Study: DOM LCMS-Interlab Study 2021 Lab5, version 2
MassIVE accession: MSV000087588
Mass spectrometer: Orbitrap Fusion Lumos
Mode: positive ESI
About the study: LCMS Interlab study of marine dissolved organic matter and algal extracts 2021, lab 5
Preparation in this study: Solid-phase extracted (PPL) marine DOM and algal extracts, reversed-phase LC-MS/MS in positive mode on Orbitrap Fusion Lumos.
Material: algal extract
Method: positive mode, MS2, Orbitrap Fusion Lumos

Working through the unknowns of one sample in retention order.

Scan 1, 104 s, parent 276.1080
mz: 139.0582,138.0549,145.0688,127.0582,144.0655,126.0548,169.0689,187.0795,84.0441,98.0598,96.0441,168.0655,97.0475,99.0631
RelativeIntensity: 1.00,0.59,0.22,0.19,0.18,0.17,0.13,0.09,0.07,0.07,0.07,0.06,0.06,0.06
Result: Ion formula C11H18NO7+; adduct and structure open. Much of the strong signal is not assigned to this ion.

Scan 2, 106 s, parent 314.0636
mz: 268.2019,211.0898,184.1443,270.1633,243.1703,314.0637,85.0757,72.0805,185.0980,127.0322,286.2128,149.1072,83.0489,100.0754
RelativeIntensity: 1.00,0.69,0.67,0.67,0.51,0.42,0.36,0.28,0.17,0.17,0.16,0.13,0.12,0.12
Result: Ion formula C11H17KNO7+; adduct and structure open. Another ion of the same compound would help confirm this.

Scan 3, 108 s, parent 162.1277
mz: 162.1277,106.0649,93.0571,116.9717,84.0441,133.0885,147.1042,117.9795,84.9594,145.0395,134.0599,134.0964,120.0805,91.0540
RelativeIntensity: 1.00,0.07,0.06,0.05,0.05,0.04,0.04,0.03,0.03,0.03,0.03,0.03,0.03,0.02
assignment: C11H16N+ precursor,C7H8N+ (loss of C4H8),C6H7N+•,-,-,-,C10H13N+•,-,-,-,-,C9H12N+ (loss of C2H4),C8H10N+ (loss of C3H6),C7H7+ (loss of C4H9N)
Result: Ion C11H16N+, likely [M+H]+ of C11H15N; structure open. Estimated probability 0.80.
